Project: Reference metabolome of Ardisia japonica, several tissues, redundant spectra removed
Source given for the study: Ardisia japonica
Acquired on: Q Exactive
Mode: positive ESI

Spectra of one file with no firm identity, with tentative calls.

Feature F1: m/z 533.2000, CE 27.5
mz 533.1995 intens 1000 C25H34NaO11+ precursor / mz 137.0237 intens 10 C7H5O3+ / mz 167.0706 intens 10 C9H11O3+ / mz 175.0749 intens 7 C11H11O2+ / mz 201.0545 intens 7 C12H9O3+ / mz 137.0594 intens 6 C8H9O2+
mz 79.0553 intens 5 C6H7+ / mz 139.0392 intens 5 C7H7O3+ / mz 227.0850 intens 5 C18H11+ / mz 292.2068 intens 5 / mz 295.0499 intens 5 / mz 372.7347 intens 5
mz 511.7012 intens 5
Assignment: Best ion formula, uncertain: C25H34NaO11+.

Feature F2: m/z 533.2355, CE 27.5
mz 533.2355 intens 1000 C26H38NaO10+ precursor / mz 335.0938 intens 71 / mz 157.1012 intens 53 C12H13+ / mz 203.1796 intens 30 C15H23+ / mz 333.0817 intens 23 C13H17O10+ / mz 171.1169 intens 21 C13H15+
mz 85.0292 intens 16 C4H5O2+ / mz 401.1907 intens 16 / mz 69.0342 intens 15 C4H5O+ / mz 156.0937 intens 14 C12H12+• / mz 97.0291 intens 11 C5H5O2+ / mz 142.0777 intens 10 C11H10+•
mz 221.1912 intens 10 / mz 81.0707 intens 9 C6H9+ / mz 107.0863 intens 8 C8H11+ / mz 147.1177 intens 8 C11H15+ / mz 190.8253 intens 8 / mz 511.9129 intens 8
Assignment: Best ion formula, uncertain: C26H38NaO10+.

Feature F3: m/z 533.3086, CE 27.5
mz 533.3076 intens 1000 C28H46NaO8+ precursor / mz 489.3188 intens 689 C27H46NaO6+ (CO2 lost) / mz 457.2924 intens 190 C26H42NaO5+ (C2H4O3 lost) / mz 167.0707 intens 56 C9H11O3+ / mz 490.3236 intens 32 / mz 153.0543 intens 27
mz 151.0755 intens 23 / mz 177.0911 intens 20 / mz 518.2887 intens 20 / mz 125.0597 intens 19 / mz 139.0754 intens 19 / mz 488.3113 intens 19
mz 459.2672 intens 18 / mz 137.0605 intens 16 / mz 168.0736 intens 16 / mz 68.9693 intens 15 / mz 219.9967 intens 14 / mz 506.8259 intens 13
Assignment: Best ion formula, uncertain: C28H46NaO8+.

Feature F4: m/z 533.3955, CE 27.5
mz 151.0754 intens 1000 C9H11O2+ / mz 387.3256 intens 336 C26H43O2+ (C5H10N2O3 lost) / mz 147.0764 intens 146 C5H11N2O3+ / mz 317.2474 intens 137 C21H33O2+ / mz 130.0500 intens 109 C5H8NO3+ / mz 177.0911 intens 96 C11H13O2+
mz 191.1066 intens 93 C12H15O2+ / mz 84.0450 intens 79 C4H6NO+ / mz 123.0806 intens 62 C8H11O+ / mz 95.0861 intens 44 C7H11+ / mz 221.1535 intens 38 / mz 67.0551 intens 34
mz 137.0598 intens 33 / mz 219.1381 intens 31 / mz 55.0551 intens 29 / mz 81.0706 intens 26 / mz 205.1224 intens 25 / mz 69.0707 intens 18
Assignment: Best ion formula, uncertain: C31H53N2O5+.

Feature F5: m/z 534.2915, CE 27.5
mz 147.1169 intens 1000 C11H15+ / mz 233.1899 intens 774 C16H25O+ / mz 123.0444 intens 769 C7H7O2+ / mz 127.1120 intens 465 C8H15O+ / mz 139.0391 intens 421 C7H7O3+ / mz 215.1793 intens 409 C16H23+
mz 105.0703 intens 400 C8H9+ / mz 119.0857 intens 377 C9H11+ / mz 109.1014 intens 364 C8H13+ / mz 143.1070 intens 360 C8H15O2+ / mz 107.0860 intens 309 C8H11+ / mz 173.1324 intens 279 C13H17+
mz 251.1642 intens 248 C15H23O3+ / mz 145.1014 intens 235 C11H13+ / mz 135.1167 intens 221 C10H15+ / mz 273.0759 intens 198 C15H13O5+ / mz 71.0499 intens 197 C4H7O+ / mz 93.0704 intens 195 C7H9+
Assignment: Best ion formula, uncertain: C25H44NO11+.

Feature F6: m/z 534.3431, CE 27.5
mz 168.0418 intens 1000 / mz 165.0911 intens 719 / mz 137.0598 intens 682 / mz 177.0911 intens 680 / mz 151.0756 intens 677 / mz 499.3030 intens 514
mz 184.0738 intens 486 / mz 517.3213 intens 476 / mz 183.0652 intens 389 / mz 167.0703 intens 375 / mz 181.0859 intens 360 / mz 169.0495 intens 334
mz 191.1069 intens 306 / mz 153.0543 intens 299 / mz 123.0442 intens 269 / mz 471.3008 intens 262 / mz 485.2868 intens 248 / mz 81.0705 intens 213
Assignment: By mass alone: 169.0495 C8H9O4+, 165.0911 C10H13O2+, 153.0543 C8H9O3+, 151.0756 C9H11O2+, 137.0598 C8H9O2+, 123.0442 C7H7O2+. No formula scored well. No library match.

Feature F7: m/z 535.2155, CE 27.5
mz 535.2157 intens 1000 C25H36NaO11+ precursor / mz 287.0550 intens 141 C15H11O6+ / mz 85.0291 intens 28 C4H5O2+ / mz 177.0554 intens 28 C10H9O3+ / mz 69.0344 intens 22 C4H5O+ / mz 267.0908 intens 22
mz 285.1012 intens 22 / mz 431.1898 intens 21 C18H32NaO10+ (C7H4O lost) / mz 485.1710 intens 19 / mz 81.0342 intens 18 C5H5O+ / mz 109.0288 intens 17 C6H5O2+ / mz 145.0289 intens 17 C9H5O2+
mz 244.1705 intens 17 / mz 107.0862 intens 16 C8H11+ / mz 127.0392 intens 14 C6H7O3+ / mz 71.0500 intens 13 C4H7O+ / mz 93.0704 intens 13 C7H9+ / mz 81.0707 intens 12 C6H9+
Assignment: Best ion formula, uncertain: C25H36NaO11+.

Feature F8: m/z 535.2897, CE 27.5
mz 463.2665 intens 1000 C24H40NaO7+ (C3H4O2 lost) / mz 535.2867 intens 333 C27H44NaO9+ precursor / mz 434.2628 intens 116 C23H39NaO6+• / mz 67.0550 intens 81 C5H7+ / mz 195.0993 intens 77 C9H16NaO3+ / mz 489.2817 intens 77 C26H42NaO7+ (CH2O2 lost)
mz 89.0603 intens 67 C4H9O2+ / mz 251.1257 intens 65 C12H20NaO4+ / mz 323.1465 intens 65 C15H24NaO6+ / mz 405.2624 intens 60 / mz 81.0706 intens 56 C6H9+ / mz 291.1560 intens 49 C15H24NaO4+
mz 95.0859 intens 44 C7H11+ / mz 57.0706 intens 41 C4H9+ / mz 109.1015 intens 40 C8H13+ / mz 235.1298 intens 39 / mz 107.0860 intens 33 / mz 91.0548 intens 32
Assignment: Best ion formula, uncertain: C27H44NaO9+.

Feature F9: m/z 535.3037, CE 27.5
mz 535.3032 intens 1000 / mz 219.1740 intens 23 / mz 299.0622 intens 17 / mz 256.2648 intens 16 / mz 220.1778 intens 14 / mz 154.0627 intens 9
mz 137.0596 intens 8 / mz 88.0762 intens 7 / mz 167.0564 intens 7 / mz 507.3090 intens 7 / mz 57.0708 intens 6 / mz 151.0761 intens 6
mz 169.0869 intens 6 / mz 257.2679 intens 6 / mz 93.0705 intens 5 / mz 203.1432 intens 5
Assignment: Neutral losses: CO to 507.3090. By mass alone: 167.0564 C6H7N4O2+, 88.0762 C4H10NO+. No formula scored well. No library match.

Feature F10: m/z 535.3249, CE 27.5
mz 535.3248 intens 1000 C28H48NaO8+ precursor / mz 463.2668 intens 70 C24H40NaO7+ (C4H8O lost) / mz 267.1571 intens 53 C13H24NaO4+ / mz 81.0706 intens 39 C6H9+ / mz 235.1301 intens 39 C12H20NaO3+ / mz 323.1842 intens 37 C16H28NaO5+
mz 291.1560 intens 35 C15H24NaO4+ / mz 67.0550 intens 29 C5H7+ / mz 93.0703 intens 28 C7H9+ / mz 497.2885 intens 15 / mz 71.0500 intens 14 C4H7O+ / mz 91.0549 intens 12 C7H7+
mz 133.1016 intens 11 C10H13+ / mz 95.0863 intens 10 C7H11+ / mz 149.1330 intens 10 C11H17+ / mz 299.0627 intens 10 / mz 79.0550 intens 9 C6H7+ / mz 105.0704 intens 9 C8H9+
Assignment: Likely formula C28H48O8 ([M+Na]+, ion C28H48NaO8+).

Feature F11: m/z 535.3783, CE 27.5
mz 135.1169 intens 1000 C10H15+ / mz 535.3770 intens 535 C35H51O4+ precursor / mz 219.0651 intens 513 C12H11O4+ / mz 93.0705 intens 472 C7H9+ / mz 107.0860 intens 460 C8H11+ / mz 191.0698 intens 383 C11H11O3+
mz 517.3667 intens 371 C35H49O3+ (H2O lost) / mz 69.0707 intens 348 C5H9+ / mz 81.0705 intens 281 C6H9+ / mz 55.0551 intens 261 C4H7+ / mz 203.0708 intens 246 C12H11O3+ / mz 67.0551 intens 222 C5H7+
mz 91.0549 intens 192 C7H7+ / mz 79.0550 intens 180 C6H7+ / mz 95.0863 intens 178 C7H11+ / mz 109.1016 intens 164 C8H13+ / mz 217.0863 intens 161 C13H13O3+ / mz 105.0704 intens 136 C8H9+
Assignment: Best ion formula, uncertain: C35H51O4+.

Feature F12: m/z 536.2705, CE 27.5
mz 178.0499 intens 1000 C9H8NO3+ / mz 235.1693 intens 829 C15H23O2+ / mz 253.1800 intens 557 C15H25O3+ / mz 271.1904 intens 430 C15H27O4+ / mz 385.1028 intens 362 / mz 162.0551 intens 297 C9H8NO2+
mz 119.0858 intens 287 C9H11+ / mz 95.0861 intens 244 C7H11+ / mz 299.0614 intens 227 C9H15O11+ / mz 217.1589 intens 224 C15H21O+ / mz 133.1013 intens 223 C10H13+ / mz 175.1482 intens 195 C13H19+
mz 121.1014 intens 185 C9H13+ / mz 81.0705 intens 182 C6H9+ / mz 107.0859 intens 173 C8H11+ / mz 137.1325 intens 166 C10H17+ / mz 339.0975 intens 161 / mz 85.0654 intens 159 C5H9O+
Assignment: Best ion formula, uncertain: C24H42NO12+.

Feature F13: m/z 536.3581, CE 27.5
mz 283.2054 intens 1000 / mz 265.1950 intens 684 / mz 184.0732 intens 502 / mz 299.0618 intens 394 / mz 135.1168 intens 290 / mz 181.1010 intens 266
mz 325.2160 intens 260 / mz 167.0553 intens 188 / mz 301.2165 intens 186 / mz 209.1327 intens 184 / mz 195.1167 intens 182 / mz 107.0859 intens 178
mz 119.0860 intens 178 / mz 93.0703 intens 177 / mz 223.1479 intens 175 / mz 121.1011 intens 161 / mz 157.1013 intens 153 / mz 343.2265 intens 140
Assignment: By mass alone: 157.1013 C12H13+, 135.1168 C10H15+, 121.1011 C9H13+, 119.0860 C9H11+, 107.0859 C8H11+, 93.0703 C7H9+. No formula scored well. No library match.

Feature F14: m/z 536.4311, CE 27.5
mz 536.4308 intens 1000 C32H58NO5+ precursor / mz 275.2370 intens 862 C19H31O+ / mz 111.0809 intens 590 C7H11O+ / mz 121.1014 intens 445 C9H13+ / mz 299.0614 intens 310 / mz 165.1275 intens 200 C11H17O+
mz 95.0861 intens 134 C7H11+ / mz 137.0961 intens 127 C9H13O+ / mz 167.0553 intens 123 / mz 81.0706 intens 111 C6H9+ / mz 109.1015 intens 99 C8H13+ / mz 123.0804 intens 99 C8H11O+
mz 91.0583 intens 83 / mz 105.0703 intens 75 C8H9+ / mz 107.0859 intens 72 C8H11+ / mz 123.1175 intens 70 C9H15+ / mz 183.1379 intens 70 C11H19O2+ / mz 73.0477 intens 65
Assignment: Best ion formula, uncertain: C32H58NO5+.

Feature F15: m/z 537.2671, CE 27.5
mz 537.2667 intens 1000 C26H42NaO10+ precursor / mz 333.0792 intens 129 C11H18NaO10+ / mz 335.0953 intens 40 C11H20NaO10+ / mz 299.0630 intens 16 / mz 300.0613 intens 16 / mz 167.0560 intens 9 C5H11O6+
mz 405.2238 intens 9 C21H34NaO6+ (C5H8O4 lost) / mz 81.0706 intens 8 C6H9+ / mz 105.0702 intens 8 C8H9+ / mz 93.0705 intens 7 C7H9+ / mz 333.0393 intens 7 / mz 73.0476 intens 6
mz 147.1169 intens 6 C11H15+ / mz 275.0735 intens 6 C9H16NaO8+ / mz 91.0544 intens 5 / mz 133.1009 intens 5
Assignment: Likely formula C26H42O10 ([M+Na]+, ion C26H42NaO10+). Likely class: Prenol lipids.

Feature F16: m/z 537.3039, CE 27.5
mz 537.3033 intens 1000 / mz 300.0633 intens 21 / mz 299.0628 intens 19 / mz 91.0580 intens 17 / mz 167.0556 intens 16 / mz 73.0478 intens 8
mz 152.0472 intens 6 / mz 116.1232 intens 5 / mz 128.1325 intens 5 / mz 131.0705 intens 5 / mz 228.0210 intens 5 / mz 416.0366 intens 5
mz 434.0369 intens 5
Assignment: Likely siloxane background ion.

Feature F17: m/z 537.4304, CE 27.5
mz 81.0706 intens 1000 C6H9+ / mz 95.0861 intens 556 C7H11+ / mz 69.0707 intens 540 C5H9+ / mz 519.4195 intens 517 C36H55O2+ (H2O lost) / mz 105.0703 intens 492 C8H9+ / mz 67.0551 intens 394 C5H7+
mz 109.1016 intens 388 C8H13+ / mz 139.0388 intens 354 C7H7O3+ / mz 119.0860 intens 337 C9H11+ / mz 93.0704 intens 328 C7H9+ / mz 537.4307 intens 324 C36H57O3+ precursor / mz 55.0551 intens 272 C4H7+
mz 107.0861 intens 261 C8H11+ / mz 79.0549 intens 246 C6H7+ / mz 133.1016 intens 207 C10H13+ / mz 91.0546 intens 181 C7H7+ / mz 131.0856 intens 176 C10H11+ / mz 153.0545 intens 171 C8H9O3+
Assignment: Best ion formula, uncertain: C36H57O3+.

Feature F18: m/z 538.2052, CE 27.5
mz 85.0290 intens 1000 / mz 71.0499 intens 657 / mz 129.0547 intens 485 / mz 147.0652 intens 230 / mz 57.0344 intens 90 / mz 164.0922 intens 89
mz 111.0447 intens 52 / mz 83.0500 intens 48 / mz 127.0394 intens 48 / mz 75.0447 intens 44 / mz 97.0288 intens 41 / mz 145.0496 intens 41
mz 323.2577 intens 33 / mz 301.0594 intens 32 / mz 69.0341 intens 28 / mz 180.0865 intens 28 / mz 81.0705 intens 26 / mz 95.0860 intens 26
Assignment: By mass alone: 164.0922 C6H14NO4+, 147.0652 C6H11O4+, 129.0547 C6H9O3+, 85.0290 C4H5O2+. No formula scored well. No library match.

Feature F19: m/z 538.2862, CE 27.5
mz 229.1798 intens 1000 C13H25O3+ / mz 95.0860 intens 576 C7H11+ / mz 165.1639 intens 472 C12H21+ / mz 211.1693 intens 433 C13H23O2+ / mz 109.1015 intens 410 C8H13+ / mz 81.0705 intens 352 C6H9+
mz 193.1588 intens 260 C13H21O+ / mz 67.0550 intens 138 C5H7+ / mz 139.1118 intens 124 C9H15O+ / mz 85.0290 intens 107 C4H5O2+ / mz 273.2061 intens 104 C15H29O4+ / mz 175.1482 intens 103 C13H19+
mz 71.0863 intens 88 C5H11+ / mz 83.0862 intens 79 C6H11+ / mz 99.0810 intens 62 C6H11O+ / mz 123.1170 intens 62 C9H15+ / mz 121.1015 intens 58 C9H13+ / mz 127.0390 intens 57 C6H7O3+
Assignment: Best ion formula, uncertain: C24H44NO12+.

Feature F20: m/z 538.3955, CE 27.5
mz 341.3052 intens 1000 C21H41O3+ (C6H15NO6 lost) / mz 57.0708 intens 467 C4H9+ / mz 71.0864 intens 358 C5H11+ / mz 95.0860 intens 265 C7H11+ / mz 267.2679 intens 259 C18H35O+ / mz 81.0707 intens 205 C6H9+
mz 85.1019 intens 193 C6H13+ / mz 359.3158 intens 172 C21H43O4+ (C6H13NO5 lost) / mz 109.1018 intens 150 C8H13+ / mz 67.0551 intens 125 C5H7+ / mz 83.0862 intens 101 C6H11+ / mz 69.0707 intens 95 C5H9+
mz 97.1017 intens 76 C7H13+ / mz 123.1172 intens 60 C9H15+ / mz 137.1326 intens 53 C10H17+ / mz 55.0552 intens 44 C4H7+ / mz 299.0617 intens 41 / mz 111.1172 intens 36
Assignment: Likely the lipid MGMG 18:0 (C27H52O9, [M+NH4]+).

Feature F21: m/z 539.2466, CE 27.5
mz 539.2460 intens 1000 C25H40NaO11+ precursor / mz 495.2592 intens 171 / mz 245.0632 intens 92 C8H14NaO7+ / mz 477.2457 intens 79 C24H38NaO8+ (CH2O3 lost) / mz 289.0520 intens 69 / mz 521.2356 intens 60 C25H38NaO10+ (H2O lost)
mz 139.0388 intens 51 C7H7O3+ / mz 453.2466 intens 48 C22H38NaO8+ (C3H2O3 lost) / mz 435.2338 intens 30 / mz 147.1167 intens 29 C11H15+ / mz 377.2296 intens 29 C20H34NaO5+ (C5H6O6 lost) / mz 291.1937 intens 26 C16H28NaO3+
mz 105.0703 intens 23 C8H9+ / mz 399.1546 intens 19 / mz 119.0862 intens 18 C9H11+ / mz 273.1826 intens 18 C16H26NaO2+ / mz 291.1573 intens 14 C15H24NaO4+ / mz 81.0707 intens 12 C6H9+
Assignment: Likely formula C25H40O11 ([M+Na]+, ion C25H40NaO11+).

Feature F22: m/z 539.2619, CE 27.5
mz 539.2614 intens 1000 C29H40NaO8+ precursor / mz 511.2643 intens 15 / mz 67.0551 intens 10 C5H7+ / mz 81.0706 intens 10 C6H9+ / mz 95.0862 intens 8 C7H11+ / mz 125.0598 intens 7 C7H9O2+
mz 483.2715 intens 7 C27H40NaO6+ (C2O2 lost) / mz 69.0706 intens 6 C5H9+ / mz 79.0549 intens 6 C6H7+ / mz 121.1016 intens 6 C9H13+ / mz 153.0547 intens 6 C8H9O3+ / mz 188.9251 intens 6
mz 189.0160 intens 6 C8H6NaO4+ / mz 313.2706 intens 6 / mz 93.0705 intens 5 C7H9+ / mz 161.0216 intens 5 C7H6NaO3+ / mz 193.0867 intens 5 C11H13O3+ / mz 481.2181 intens 5
Assignment: Best ion formula, uncertain: C29H40NaO8+.

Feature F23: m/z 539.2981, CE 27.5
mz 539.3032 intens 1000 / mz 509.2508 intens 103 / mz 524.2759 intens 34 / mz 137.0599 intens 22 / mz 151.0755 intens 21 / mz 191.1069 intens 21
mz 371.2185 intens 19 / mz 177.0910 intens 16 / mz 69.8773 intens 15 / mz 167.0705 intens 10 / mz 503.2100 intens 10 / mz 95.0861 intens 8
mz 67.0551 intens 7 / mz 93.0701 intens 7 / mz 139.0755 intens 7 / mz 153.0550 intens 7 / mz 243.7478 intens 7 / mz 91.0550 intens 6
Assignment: Ranked ion formulas (unconfirmed): C25H48O10P+ (77% of fragment height); C27H48KO8+ (80% of fragment height); C30H44NaO7+ (77% of fragment height). If right, neutral C25H47O10P, [M+H]+. Under C25H48O10P+: peaks explained: 509.2508 C23H42O10P+, 371.2185 C16H36O7P+, 191.1069 C12H15O2+, 177.0910 C11H13O2+, 167.0705 C9H11O3+, 153.0550 C8H9O3+, 151.0755 C9H11O2+, 139.0755 C8H11O2+, 137.0599 C8H9O2+, 95.0861 C7H11+, 93.0701 C7H9+, 91.0550 C7H7+, 67.0551 C5H7+. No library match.

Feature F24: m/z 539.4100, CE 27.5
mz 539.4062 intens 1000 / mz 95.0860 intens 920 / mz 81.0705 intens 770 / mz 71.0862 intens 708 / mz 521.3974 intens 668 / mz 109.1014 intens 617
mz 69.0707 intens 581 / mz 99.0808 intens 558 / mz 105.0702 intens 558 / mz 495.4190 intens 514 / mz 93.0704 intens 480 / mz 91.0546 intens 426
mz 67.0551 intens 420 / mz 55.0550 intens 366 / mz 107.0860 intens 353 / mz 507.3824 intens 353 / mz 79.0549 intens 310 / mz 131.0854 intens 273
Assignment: By mass alone: 131.0854 C10H11+, 109.1014 C8H13+, 107.0860 C8H11+, 105.0702 C8H9+, 99.0808 C6H11O+, 95.0860 C7H11+, 93.0704 C7H9+, 91.0546 C7H7+, 81.0705 C6H9+. Commonly read as 91.0546 (benzyl or tropylium), though other structures fit. No formula scored well. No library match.

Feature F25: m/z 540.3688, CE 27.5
mz 167.0704 intens 1000 C9H11O3+ / mz 177.0911 intens 982 C11H13O2+ / mz 137.0598 intens 610 C8H9O2+ / mz 139.0754 intens 569 C8H11O2+ / mz 163.0755 intens 378 C10H11O2+ / mz 191.1068 intens 376 C12H15O2+
mz 151.0752 intens 263 C9H11O2+ / mz 495.3102 intens 263 C31H43O5+ (C2H7N lost) / mz 217.1221 intens 221 C14H17O2+ / mz 256.2639 intens 164 C16H34NO+ / mz 311.2933 intens 164 / mz 203.1069 intens 140 C13H15O2+
mz 67.0550 intens 112 C5H7+ / mz 175.0757 intens 101 C11H11O2+ / mz 189.0910 intens 96 C12H13O2+ / mz 81.0706 intens 84 C6H9+ / mz 95.0861 intens 82 C7H11+ / mz 231.1376 intens 77 C15H19O2+
Assignment: Best ion formula, uncertain: C33H50NO5+.
